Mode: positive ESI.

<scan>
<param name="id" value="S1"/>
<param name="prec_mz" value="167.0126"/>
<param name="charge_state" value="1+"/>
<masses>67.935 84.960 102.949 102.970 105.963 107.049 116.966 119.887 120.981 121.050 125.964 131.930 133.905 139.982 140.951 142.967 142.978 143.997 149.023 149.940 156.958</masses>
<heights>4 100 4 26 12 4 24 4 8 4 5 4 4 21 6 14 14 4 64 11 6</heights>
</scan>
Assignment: Likely inorganic or metal-containing ion. Retention 15.6 min.

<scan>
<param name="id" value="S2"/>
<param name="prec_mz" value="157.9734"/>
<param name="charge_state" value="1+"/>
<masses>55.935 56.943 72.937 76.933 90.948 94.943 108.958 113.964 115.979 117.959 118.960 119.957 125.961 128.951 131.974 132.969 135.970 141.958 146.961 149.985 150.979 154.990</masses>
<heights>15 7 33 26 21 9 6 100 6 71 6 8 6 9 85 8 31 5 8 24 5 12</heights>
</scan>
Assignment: Likely inorganic or metal-containing ion. Retention 14.3 min.

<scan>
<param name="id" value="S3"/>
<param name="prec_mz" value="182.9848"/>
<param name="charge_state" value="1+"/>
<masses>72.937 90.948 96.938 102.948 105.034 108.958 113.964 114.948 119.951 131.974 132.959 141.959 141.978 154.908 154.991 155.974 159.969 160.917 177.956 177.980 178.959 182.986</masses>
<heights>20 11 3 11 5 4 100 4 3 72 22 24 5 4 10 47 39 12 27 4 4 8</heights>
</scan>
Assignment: Likely inorganic or metal-containing ion. Retention 14.9 min.

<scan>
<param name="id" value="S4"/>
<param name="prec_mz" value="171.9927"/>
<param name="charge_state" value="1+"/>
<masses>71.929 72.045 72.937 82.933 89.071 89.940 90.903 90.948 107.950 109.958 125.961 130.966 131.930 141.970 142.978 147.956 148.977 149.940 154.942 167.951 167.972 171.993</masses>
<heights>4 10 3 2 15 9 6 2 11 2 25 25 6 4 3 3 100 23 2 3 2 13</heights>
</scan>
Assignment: Likely inorganic or metal-containing ion. Retention 15.6 min.

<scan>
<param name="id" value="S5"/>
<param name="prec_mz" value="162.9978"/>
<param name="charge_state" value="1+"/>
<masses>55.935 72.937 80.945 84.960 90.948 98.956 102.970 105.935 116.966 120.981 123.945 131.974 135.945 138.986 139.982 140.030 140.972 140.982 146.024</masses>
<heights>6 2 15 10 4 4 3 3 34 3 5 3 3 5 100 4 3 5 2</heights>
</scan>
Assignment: Likely inorganic or metal-containing ion. Retention 14.9 min.

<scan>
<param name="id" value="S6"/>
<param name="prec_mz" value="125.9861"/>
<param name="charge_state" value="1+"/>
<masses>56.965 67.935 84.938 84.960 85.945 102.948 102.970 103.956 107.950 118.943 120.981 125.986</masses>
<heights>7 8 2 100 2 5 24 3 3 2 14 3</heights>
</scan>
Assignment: Likely inorganic or metal-containing ion. Retention 15.6 min.

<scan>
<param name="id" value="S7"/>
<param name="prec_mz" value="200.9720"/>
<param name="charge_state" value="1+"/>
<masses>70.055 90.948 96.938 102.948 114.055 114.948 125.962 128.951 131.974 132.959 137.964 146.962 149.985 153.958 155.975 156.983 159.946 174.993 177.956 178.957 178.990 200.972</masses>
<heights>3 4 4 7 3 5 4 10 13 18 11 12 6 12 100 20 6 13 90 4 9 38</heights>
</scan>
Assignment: Likely inorganic or metal-containing ion. Retention 14.9 min.

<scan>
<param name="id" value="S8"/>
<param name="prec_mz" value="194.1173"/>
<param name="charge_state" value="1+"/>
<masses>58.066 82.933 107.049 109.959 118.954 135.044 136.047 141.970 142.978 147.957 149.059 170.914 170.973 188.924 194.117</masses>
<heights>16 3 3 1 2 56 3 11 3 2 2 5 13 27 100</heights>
<ion>"C3H8N+ (C8H8O2 lost)" "" "C7H7O+ (C4H9NO lost)" "" "" "C8H7O2+ (C3H9N lost)" "" "" "" "" "" "" "" "" "C11H16NO2+ precursor"</ion>
</scan>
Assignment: Tentatively (4-carboxyphenyl)methyl-trimethylazanium, C[N+](C)(C)Cc1ccc(C(=O)O)cc1 (C11H16NO2, [M]+). Retention 14.9 min.
Ranked candidates for C11H16NO2 [M]+: (4-carboxyphenyl)methyl-trimethylazanium, C[N+](C)(C)Cc1ccc(C(=O)O)cc1: 65%; (3-carboxyphenyl)methyl-trimethylazanium, C[N+](C)(C)Cc1cccc(C(=O)O)c1: 3%; other: 32%

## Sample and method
Instrument: Q Exactive
Study design: Plasma and cerebrospinal fluid from people with HIV-associated neurocognitive disorder were analysed on a Q Exactive with three different LC columns (C8, C18, polar C18). The design is a column comparison test rather than a biological comparison.
Run type: blank
Method: positive mode, C18 column, Q Exactive
Title: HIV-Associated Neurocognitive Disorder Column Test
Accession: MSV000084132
